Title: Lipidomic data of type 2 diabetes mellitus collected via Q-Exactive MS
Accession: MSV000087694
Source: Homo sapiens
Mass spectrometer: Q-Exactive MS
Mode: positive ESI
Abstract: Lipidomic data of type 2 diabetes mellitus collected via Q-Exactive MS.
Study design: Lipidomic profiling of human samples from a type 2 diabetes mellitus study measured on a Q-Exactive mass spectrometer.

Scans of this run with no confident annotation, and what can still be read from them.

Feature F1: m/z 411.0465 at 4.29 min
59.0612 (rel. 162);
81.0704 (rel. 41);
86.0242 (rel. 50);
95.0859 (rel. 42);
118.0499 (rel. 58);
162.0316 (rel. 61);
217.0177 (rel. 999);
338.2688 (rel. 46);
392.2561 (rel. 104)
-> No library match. No confident formula. Low-mass fragments fit 118.0499 C4H8NO3+, 86.0242 C3H4NO2+.

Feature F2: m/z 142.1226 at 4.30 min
58.0659 (rel. 369) (C3H8N+ loss of C5H8O);
71.0611 (rel. 57);
72.0449 (rel. 55) (C3H6NO+ loss of C5H10);
83.0860 (rel. 78) (C6H11+ loss of C2H5NO);
84.0813 (rel. 999) (C5H10N+ loss of C3H6O);
92.0194 (rel. 74);
142.1227 (rel. 596) (precursor)
-> C8H16NO+; most likely C8H15NO as [M+H]+. No structure assigned. (p = 0.72)

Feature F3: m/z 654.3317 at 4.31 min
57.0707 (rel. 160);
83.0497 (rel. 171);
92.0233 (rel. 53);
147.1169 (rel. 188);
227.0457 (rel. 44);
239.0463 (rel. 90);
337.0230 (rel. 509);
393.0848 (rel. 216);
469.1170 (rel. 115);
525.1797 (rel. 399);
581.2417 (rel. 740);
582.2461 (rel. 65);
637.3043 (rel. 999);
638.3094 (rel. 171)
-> Ion formula probably C33H54NO8P2+.

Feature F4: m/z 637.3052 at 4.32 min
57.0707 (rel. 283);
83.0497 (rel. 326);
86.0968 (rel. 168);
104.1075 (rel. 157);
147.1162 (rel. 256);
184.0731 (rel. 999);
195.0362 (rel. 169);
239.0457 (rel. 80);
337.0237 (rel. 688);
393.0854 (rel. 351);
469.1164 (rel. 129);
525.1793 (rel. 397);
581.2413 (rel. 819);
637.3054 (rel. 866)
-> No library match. No confident formula. Low-mass fragments fit 104.1075 C5H14NO+, 86.0968 C5H12N+, 83.0497 C5H7O+.

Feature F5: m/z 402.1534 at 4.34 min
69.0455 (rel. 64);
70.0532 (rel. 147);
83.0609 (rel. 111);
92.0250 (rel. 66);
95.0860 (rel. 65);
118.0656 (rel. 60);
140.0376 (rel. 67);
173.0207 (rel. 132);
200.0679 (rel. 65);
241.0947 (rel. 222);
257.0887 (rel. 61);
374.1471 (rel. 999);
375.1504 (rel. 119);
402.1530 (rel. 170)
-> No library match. No confident formula. Low-mass fragments fit 118.0656 C8H8N+, 95.0860 C7H11+, 92.0250 C4H2N3+, 83.0609 C4H7N2+.

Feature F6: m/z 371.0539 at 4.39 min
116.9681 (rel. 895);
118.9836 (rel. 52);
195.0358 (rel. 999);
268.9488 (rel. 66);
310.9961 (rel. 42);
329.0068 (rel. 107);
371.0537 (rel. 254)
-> Likely metal adduct ion. (p = 0.78)

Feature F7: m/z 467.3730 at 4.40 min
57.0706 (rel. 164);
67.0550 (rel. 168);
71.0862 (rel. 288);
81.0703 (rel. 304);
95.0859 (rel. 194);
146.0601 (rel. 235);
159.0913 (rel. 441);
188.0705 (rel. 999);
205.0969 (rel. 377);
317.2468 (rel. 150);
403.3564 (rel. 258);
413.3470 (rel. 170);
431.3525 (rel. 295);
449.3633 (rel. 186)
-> Ion formula probably C28H51O5+. A better scan would help confirm this.

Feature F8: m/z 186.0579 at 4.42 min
84.9602 (rel. 42);
88.0219 (rel. 22) (C3H6NS+ loss of C5H6O2);
93.0576 (rel. 47) (C6H7N+•);
106.0653 (rel. 148) (C7H8N+ loss of CH4O2S);
124.9999 (rel. 13);
130.1590 (rel. 20);
168.0474 (rel. 42) (C8H10NOS+ loss of H2O);
186.0578 (rel. 999) (precursor)
-> Ion formula probably C8H12NO2S+. (p = 0.62)
